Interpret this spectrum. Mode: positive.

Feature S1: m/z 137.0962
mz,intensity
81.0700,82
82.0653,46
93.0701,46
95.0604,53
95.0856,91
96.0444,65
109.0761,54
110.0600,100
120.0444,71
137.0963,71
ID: C9H13O+; most likely C9H12O as [M+H]+. No structure assigned. RT 75 s.

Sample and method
Organism: Homo sapiens
MS platform: Q Exactive
Sample metadata: material: human milk
